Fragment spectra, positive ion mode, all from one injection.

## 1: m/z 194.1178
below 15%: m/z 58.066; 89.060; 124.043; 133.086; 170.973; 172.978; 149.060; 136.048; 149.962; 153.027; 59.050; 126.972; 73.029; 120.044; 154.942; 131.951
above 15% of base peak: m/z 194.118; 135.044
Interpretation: Best ion formula, uncertain: C11H16NO2+. It comes off at 47 s.
Structure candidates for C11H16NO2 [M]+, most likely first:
- (3-carboxyphenyl)methyl-trimethylazanium, C[N+](C)(C)Cc1cccc(C(=O)O)c1 36%
- (4-carboxyphenyl)methyl-trimethylazanium, C[N+](C)(C)Cc1ccc(C(=O)O)cc1 5%
- other 59%
Annotated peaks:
- 194.118 precursor
- 149.060 C9H9O2+ (loss of C2H7N)
- 135.044 C8H7O2+ (loss of C3H9N)
- 120.044 C7H6NO+ (loss of C4H10O)
- 73.029 C3H5O2+ (loss of C8H11N)
- 59.050 C3H7O+ (loss of C8H9NO)
- 58.066 C3H8N+ (loss of C8H8O2)

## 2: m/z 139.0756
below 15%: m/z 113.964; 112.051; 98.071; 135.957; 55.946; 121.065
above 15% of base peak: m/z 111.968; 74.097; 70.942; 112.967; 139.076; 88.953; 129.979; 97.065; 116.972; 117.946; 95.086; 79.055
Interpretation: Best ion formula, uncertain: C8H11O2+. Some main peaks are unassigned, so the spectrum may be mixed. It comes off at 48 s.

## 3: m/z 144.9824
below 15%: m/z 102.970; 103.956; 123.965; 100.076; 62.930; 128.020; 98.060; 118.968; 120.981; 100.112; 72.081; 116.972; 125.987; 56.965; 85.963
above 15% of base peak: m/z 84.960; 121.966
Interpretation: Likely inorganic or metal-containing ion. It comes off at 51 s.

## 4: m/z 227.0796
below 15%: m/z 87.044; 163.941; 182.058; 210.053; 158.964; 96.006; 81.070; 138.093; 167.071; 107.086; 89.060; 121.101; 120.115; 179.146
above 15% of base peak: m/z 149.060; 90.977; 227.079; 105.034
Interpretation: Tentatively Tryptophan, NC(Cc1c[nH]c2ccccc12)C(=O)O (C11H12N2O2, [M+Na]+). Class: Indoles and derivatives. A better scan would help confirm this. It comes off at 55 s.
Structure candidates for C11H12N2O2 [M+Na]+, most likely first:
- Tryptophan, NC(Cc1c[nH]c2ccccc12)C(=O)O 52%
- Isotryptophan, NC(Cc1cc2ccccc2[nH]1)C(=O)O 3%
- other 45%
Annotated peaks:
- 227.079 precursor
- 210.053 C11H9NNaO2+ (loss of NH3)
- 182.058 C10H9NNaO+ (loss of CH3NO)
- 149.060 C9H9O2+ (loss of C2H3N2Na)
- 107.086 C8H11+ (loss of C3HN2NaO2)
- 105.034 C7H5O+ (loss of C4H7N2NaO)
- 96.006 C2H3NNaO2+ (loss of C9H9N)
- 87.044 C4H7O2+ (loss of C7H5N2Na)
- 81.070 C6H9+ (loss of C5H3N2NaO2)

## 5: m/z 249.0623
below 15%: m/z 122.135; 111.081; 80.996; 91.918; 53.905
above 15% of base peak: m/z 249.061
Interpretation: Best ion formula, uncertain: C10H9N4O4+. It comes off at 59 s.

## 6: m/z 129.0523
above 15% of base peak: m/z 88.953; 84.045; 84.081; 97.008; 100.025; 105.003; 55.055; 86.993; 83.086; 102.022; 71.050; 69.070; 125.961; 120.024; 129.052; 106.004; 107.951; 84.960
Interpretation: Small ions: 84.045 C4H6NO+. It comes off at 60 s.

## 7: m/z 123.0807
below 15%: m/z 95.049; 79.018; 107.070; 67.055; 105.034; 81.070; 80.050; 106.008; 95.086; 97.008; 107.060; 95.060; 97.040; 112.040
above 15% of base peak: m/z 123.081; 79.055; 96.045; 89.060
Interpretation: Ion formula C8H11O+; adduct and structure open. Possibly formed in the source. It comes off at 60 s.

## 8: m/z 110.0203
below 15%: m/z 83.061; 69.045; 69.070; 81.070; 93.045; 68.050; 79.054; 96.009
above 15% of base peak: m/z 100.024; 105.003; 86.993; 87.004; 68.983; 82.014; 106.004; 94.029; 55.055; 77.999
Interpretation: Likely magnesium adduct ion: MgC2H4N3O+. It comes off at 61 s.

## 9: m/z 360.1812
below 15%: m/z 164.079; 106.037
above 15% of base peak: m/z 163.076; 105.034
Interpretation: Tentatively Di(propylene glycol) dibenzoate, CC(COCC(C)OC(=O)c1ccccc1)OC(=O)c1ccccc1 (C20H22O5, [M+NH4]+). Class: Benzene and substituted derivatives. It comes off at 61 s.
Structure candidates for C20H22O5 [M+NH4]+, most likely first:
- Di(propylene glycol) dibenzoate, CC(COCC(C)OC(=O)c1ccccc1)OC(=O)c1ccccc1 63%
- 2-(2-benzoyloxypropoxy)propyl benzoate, CC(COC(=O)c1ccccc1)OCC(C)OC(=O)c1ccccc1 14%
- 2-(1-benzoyloxypropan-2-yloxy)propyl benzoate, CC(COC(=O)c1ccccc1)OC(C)COC(=O)c1ccccc1 6%
- 3-(3-benzoyloxypropoxy)propyl benzoate, O=C(OCCCOCCCOC(=O)c1ccccc1)c1ccccc1 4%
- other 13%
Annotated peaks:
- 163.076 C10H11O2+ (loss of C10H15NO3)
- 105.034 C7H5O+

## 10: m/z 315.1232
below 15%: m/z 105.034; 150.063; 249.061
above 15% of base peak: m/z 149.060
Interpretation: [M+H]+ of C18H18O5, probably Diethylene glycol dibenzoate, O=C(OCCOCCOC(=O)c1ccccc1)c1ccccc1. It comes off at 62 s.
Structure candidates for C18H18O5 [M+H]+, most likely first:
- Diethylene glycol dibenzoate, O=C(OCCOCCOC(=O)c1ccccc1)c1ccccc1 84%
- other 16%
Annotated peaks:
- 149.060 C9H9O2+ (loss of C9H10O3)
- 105.034 C7H5O+ benzoyl

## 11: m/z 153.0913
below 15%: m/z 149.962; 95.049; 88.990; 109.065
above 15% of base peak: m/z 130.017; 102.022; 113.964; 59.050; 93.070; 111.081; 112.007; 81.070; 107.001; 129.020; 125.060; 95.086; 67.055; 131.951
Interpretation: C9H13O2+; most likely C9H12O2 as [M+H]+. No structure assigned. Some main peaks are unassigned, so the spectrum may be mixed. It comes off at 65 s.

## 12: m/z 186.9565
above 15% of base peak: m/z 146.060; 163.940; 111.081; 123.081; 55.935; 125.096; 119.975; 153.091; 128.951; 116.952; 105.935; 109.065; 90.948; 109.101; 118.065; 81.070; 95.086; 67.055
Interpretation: Likely inorganic or metal-containing ion. It comes off at 67 s.

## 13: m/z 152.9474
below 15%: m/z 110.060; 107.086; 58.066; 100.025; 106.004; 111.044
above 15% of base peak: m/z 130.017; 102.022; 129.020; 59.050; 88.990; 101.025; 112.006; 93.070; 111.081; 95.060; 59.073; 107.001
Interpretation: Not annotated. It comes off at 67 s.

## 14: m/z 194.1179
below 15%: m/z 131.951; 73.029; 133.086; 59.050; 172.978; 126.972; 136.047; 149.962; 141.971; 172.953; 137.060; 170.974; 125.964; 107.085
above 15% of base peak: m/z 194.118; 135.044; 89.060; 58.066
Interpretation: Best ion formula, uncertain: C11H16NO2+. It comes off at 68 s.
Structure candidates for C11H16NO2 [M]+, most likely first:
- (3-carboxyphenyl)methyl-trimethylazanium, C[N+](C)(C)Cc1cccc(C(=O)O)c1 37%
- (4-carboxyphenyl)methyl-trimethylazanium, C[N+](C)(C)Cc1ccc(C(=O)O)cc1 5%
- other 58%
Annotated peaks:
- 194.118 precursor
- 137.060 C8H9O2+ (loss of C3H7N)
- 135.044 C8H7O2+ (loss of C3H9N)
- 107.085 C8H11+ (loss of C3H5NO2)
- 73.029 C3H5O2+ (loss of C8H11N)
- 59.050 C3H7O+ (loss of C8H9NO)
- 58.066 C3H8N+ (loss of C8H8O2)

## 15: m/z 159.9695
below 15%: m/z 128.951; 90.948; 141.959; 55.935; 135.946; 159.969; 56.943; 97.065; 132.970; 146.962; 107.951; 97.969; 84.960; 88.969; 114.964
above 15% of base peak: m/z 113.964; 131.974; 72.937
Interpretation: Likely inorganic or metal-containing ion. It comes off at 68 s.

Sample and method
Source: Mus musculus
MS platform: Q Exactive
Study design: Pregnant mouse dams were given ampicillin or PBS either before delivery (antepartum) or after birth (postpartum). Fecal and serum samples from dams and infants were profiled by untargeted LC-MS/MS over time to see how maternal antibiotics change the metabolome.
Material: serum
Method: C18 positive mode DDA Q Exactive
Title: Maternal Infant Mouse Antibiotics
